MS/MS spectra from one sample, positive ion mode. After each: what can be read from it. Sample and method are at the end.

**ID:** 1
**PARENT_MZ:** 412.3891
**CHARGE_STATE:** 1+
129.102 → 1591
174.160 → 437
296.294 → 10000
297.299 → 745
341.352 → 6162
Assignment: Best ion formula, uncertain: C24H50N3O2+. Retention 0.0 min.

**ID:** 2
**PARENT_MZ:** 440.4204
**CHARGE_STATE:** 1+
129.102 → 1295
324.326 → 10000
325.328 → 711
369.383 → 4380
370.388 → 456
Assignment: By mass alone: 129.102 C6H13N2O+. Formula candidates: C26H54N3O2+ (score 0.32, explains 83%). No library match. Retention 0.0 min.

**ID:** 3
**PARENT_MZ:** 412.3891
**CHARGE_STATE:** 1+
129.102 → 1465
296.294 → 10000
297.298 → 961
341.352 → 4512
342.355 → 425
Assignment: Best ion formula, uncertain: C24H50N3O2+. (p = 0.88). Retention 0.0 min.
Fragment ions: 129.102 C6H13N2O+; 296.294 C19H38NO+

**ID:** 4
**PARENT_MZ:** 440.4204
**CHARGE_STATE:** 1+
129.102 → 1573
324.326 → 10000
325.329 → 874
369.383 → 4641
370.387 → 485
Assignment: By mass alone: 129.102 C6H13N2O+. Formula candidates: C26H54N3O2+ (score 0.32, explains 77%). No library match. Retention 0.0 min.

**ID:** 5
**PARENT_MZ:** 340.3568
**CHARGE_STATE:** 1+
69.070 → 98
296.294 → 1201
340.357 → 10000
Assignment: Best ion formula, uncertain: C22H46NO+. This scan alone may not settle the call. Retention 0.0 min.

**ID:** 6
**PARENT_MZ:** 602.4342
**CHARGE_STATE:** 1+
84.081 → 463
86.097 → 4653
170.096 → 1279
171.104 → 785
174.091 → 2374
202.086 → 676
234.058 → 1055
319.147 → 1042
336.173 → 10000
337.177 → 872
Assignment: Likely formula C35H59N3O3S ([M+H]+, ion C35H60N3O3S+). Retention 0.1 min.

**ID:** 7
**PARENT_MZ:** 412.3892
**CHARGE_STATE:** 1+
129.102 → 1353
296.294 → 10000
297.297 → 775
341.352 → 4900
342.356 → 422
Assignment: Best ion formula, uncertain: C24H50N3O2+. Retention 0.1 min.

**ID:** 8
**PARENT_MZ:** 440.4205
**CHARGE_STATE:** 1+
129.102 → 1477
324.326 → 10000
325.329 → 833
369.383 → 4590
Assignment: By mass alone: 129.102 C6H13N2O+. Formula candidates: C26H54N3O2+ (score 0.30, explains 85%). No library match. Retention 0.1 min.

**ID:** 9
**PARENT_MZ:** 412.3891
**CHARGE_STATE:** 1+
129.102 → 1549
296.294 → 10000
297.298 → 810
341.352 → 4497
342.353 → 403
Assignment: Best ion formula, uncertain: C24H50N3O2+. (p = 0.88). Retention 0.1 min.
Fragment ions: 129.102 C6H13N2O+; 296.294 C19H38NO+

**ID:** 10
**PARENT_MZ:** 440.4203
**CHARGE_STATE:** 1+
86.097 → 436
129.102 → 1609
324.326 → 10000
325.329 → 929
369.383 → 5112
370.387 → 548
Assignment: By mass alone: 129.102 C6H13N2O+. Formula candidates: C26H54N3O2+ (score 0.45, explains 76%). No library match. Retention 0.1 min.

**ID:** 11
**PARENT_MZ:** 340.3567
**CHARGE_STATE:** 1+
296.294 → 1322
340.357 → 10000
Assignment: Best ion formula, uncertain: C22H46NO+. This scan alone may not settle the call. Retention 0.1 min.

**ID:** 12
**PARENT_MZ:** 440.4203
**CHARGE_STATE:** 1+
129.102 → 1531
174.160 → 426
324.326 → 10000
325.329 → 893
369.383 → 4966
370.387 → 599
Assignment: Formula candidates: C26H54N3O2+ (score 0.51, explains 83%). If right, neutral C26H53N3O2, [M+H]+. If C26H54N3O2+: fragment formulas: 369.383 C23H49N2O+, 324.326 C21H42NO+, 174.160 C8H20N3O+, 129.102 C6H13N2O+. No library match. Retention 0.1 min.

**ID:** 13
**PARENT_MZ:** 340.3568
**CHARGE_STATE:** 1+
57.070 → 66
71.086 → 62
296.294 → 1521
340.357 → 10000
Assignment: Best ion formula, uncertain: C22H46NO+. This scan alone may not settle the call. Retention 0.1 min.

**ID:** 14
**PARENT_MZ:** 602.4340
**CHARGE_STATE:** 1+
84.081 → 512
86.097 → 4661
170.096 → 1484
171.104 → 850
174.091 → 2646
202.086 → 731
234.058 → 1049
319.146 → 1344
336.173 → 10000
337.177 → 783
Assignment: Likely formula C35H59N3O3S ([M+H]+, ion C35H60N3O3S+). Retention 0.1 min.

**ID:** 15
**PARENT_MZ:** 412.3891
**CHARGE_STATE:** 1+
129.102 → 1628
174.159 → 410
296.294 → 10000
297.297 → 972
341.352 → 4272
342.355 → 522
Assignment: Best ion formula, uncertain: C24H50N3O2+. Retention 0.1 min.

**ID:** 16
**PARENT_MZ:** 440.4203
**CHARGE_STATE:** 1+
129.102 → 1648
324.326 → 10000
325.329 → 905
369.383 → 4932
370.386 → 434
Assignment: By mass alone: 129.102 C6H13N2O+. Formula candidates: C26H54N3O2+ (score 0.37, explains 75%). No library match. Retention 0.1 min.

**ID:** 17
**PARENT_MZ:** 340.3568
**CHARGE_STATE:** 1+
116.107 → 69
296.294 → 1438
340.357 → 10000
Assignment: Best ion formula, uncertain: C22H46NO+. Retention 0.1 min.

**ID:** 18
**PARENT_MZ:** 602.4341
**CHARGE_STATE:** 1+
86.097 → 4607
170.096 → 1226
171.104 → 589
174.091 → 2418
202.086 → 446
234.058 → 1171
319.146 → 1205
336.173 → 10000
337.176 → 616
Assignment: Likely formula C35H59N3O3S ([M+H]+, ion C35H60N3O3S+). Retention 0.1 min.

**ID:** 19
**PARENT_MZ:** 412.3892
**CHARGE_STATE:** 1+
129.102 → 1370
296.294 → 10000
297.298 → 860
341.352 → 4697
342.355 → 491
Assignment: Best ion formula, uncertain: C24H50N3O2+. (p = 0.88). Retention 0.1 min.
Fragment ions: 129.102 C6H13N2O+; 296.294 C19H38NO+; 341.352 C21H45N2O+ loss of C3H5NO

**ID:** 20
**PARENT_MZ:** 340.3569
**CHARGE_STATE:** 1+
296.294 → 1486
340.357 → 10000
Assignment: Best ion formula, uncertain: C22H46NO+. This scan alone may not settle the call. (p = 0.86). Retention 0.1 min.
Fragment ions: 296.294 C19H38NO+ loss of C3H8; 340.357 C22H46NO+ (precursor)
Ranked candidates: Docosanamide, CCCCCCCCCCCCCCCCCCCCCC(N)=O as [M+H]+ (0.10); dimethyl-(2-oxoheptadecyl)-propylazanium, CCCCCCCCCCCCCCCC(=O)C[N+](C)(C)CCC as [M]+ (0.03); something else (0.87)

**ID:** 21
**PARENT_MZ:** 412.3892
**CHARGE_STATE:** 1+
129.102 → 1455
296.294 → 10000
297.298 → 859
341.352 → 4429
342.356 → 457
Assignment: Best ion formula, uncertain: C24H50N3O2+. (p = 0.88). Retention 0.2 min.
Fragment ions: 129.102 C6H13N2O+; 296.294 C19H38NO+

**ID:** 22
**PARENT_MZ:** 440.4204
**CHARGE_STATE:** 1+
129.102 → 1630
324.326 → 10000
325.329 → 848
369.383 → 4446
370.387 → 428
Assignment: By mass alone: 129.102 C6H13N2O+. Formula candidates: C26H54N3O2+ (score 0.29, explains 84%). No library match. Retention 0.2 min.

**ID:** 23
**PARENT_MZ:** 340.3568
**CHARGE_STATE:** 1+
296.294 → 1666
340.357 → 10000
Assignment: Best ion formula, uncertain: C22H46NO+. Retention 0.2 min.

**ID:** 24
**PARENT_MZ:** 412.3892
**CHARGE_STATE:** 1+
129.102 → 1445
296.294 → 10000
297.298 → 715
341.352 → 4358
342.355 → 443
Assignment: Best ion formula, uncertain: C24H50N3O2+. (p = 0.88). Retention 0.2 min.
Fragment ions: 129.102 C6H13N2O+; 296.294 C19H38NO+; 341.352 C21H45N2O+ loss of C3H5NO

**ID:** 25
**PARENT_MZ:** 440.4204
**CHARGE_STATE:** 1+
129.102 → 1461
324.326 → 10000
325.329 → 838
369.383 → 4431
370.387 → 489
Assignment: By mass alone: 129.102 C6H13N2O+. Formula candidates: C26H54N3O2+ (score 0.26, explains 77%). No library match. Retention 0.2 min.

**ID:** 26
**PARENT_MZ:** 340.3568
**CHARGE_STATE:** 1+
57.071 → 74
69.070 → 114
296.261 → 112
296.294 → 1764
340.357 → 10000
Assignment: Best ion formula, uncertain: C22H46NO+. This scan alone may not settle the call. Retention 0.2 min.

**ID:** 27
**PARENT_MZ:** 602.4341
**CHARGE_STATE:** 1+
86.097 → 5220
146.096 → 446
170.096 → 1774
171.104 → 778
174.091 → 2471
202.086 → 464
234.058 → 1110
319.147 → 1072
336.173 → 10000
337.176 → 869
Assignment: Likely formula C35H59N3O3S ([M+H]+, ion C35H60N3O3S+). (p = 0.93). Retention 0.2 min.
Fragment ions: 86.097 C5H12N+; 146.096 C10H12N+; 170.096 C12H12N+; 174.091 C11H12NO+; 202.086 C12H12NO2+; 234.058 C12H12NO2S+; 319.147 C17H23N2O2S+
Ranked candidates for C35H59N3O3S [M+H]+: CCCCCCCCCCCCCCCCCC(=O)NCCCCCNS(=O)(=O)c1cccc2c(N(C)C)cccc12 (in silico) (0.21); something else (0.79)

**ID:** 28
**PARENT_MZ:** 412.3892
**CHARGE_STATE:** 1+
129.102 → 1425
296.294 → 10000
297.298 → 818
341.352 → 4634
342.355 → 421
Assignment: Best ion formula, uncertain: C24H50N3O2+. Retention 0.2 min.

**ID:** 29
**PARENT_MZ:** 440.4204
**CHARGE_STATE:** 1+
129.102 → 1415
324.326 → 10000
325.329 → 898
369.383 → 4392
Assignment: By mass alone: 129.102 C6H13N2O+. Formula candidates: C26H54N3O2+ (score 0.28, explains 78%). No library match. Retention 0.2 min.

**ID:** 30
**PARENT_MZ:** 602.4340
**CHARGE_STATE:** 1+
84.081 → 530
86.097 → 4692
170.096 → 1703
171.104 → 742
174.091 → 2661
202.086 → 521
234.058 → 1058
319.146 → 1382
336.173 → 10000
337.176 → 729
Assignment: Likely formula C35H59N3O3S ([M+H]+, ion C35H60N3O3S+). Retention 0.2 min.

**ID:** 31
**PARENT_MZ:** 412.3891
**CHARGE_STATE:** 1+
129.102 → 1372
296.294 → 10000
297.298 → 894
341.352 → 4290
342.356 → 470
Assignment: Best ion formula, uncertain: C24H50N3O2+. (p = 0.88). Retention 0.2 min.
Fragment ions: 129.102 C6H13N2O+; 296.294 C19H38NO+; 341.352 C21H45N2O+ loss of C3H5NO

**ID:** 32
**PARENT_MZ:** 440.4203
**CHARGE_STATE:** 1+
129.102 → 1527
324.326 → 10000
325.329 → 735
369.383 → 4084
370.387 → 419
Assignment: Formula candidates: C26H54N3O2+ (score 0.51, explains 84%). If right, neutral C26H53N3O2, [M+H]+. If C26H54N3O2+: peaks explained: 369.383 C23H49N2O+, 324.326 C21H42NO+, 129.102 C6H13N2O+. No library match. Retention 0.2 min.

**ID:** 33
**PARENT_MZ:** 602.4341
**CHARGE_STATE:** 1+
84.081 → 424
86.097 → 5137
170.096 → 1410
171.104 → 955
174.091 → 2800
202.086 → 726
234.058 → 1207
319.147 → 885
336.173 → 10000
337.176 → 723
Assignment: Likely formula C35H59N3O3S ([M+H]+, ion C35H60N3O3S+). (p = 0.93). Retention 0.2 min.
Fragment ions: 84.081 C5H10N+; 86.097 C5H12N+; 170.096 C12H12N+; 174.091 C11H12NO+; 202.086 C12H12NO2+; 234.058 C12H12NO2S+
Ranked candidates for C35H59N3O3S [M+H]+: CCCCCCCCCCCCCCCCCC(=O)NCCCCCNS(=O)(=O)c1cccc2c(N(C)C)cccc12 (in silico) (0.21); something else (0.79)

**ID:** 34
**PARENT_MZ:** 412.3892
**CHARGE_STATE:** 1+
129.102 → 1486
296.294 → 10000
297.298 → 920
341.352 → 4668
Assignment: Best ion formula, uncertain: C24H50N3O2+. (p = 0.88). Retention 0.2 min.
Fragment ions: 129.102 C6H13N2O+; 296.294 C19H38NO+; 341.352 C21H45N2O+ loss of C3H5NO

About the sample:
Source given for the study: environmental samples
Study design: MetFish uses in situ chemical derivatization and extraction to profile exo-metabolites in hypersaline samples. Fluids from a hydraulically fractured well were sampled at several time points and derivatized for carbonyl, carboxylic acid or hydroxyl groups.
Run details: method: carboxylic derivatization
Dataset: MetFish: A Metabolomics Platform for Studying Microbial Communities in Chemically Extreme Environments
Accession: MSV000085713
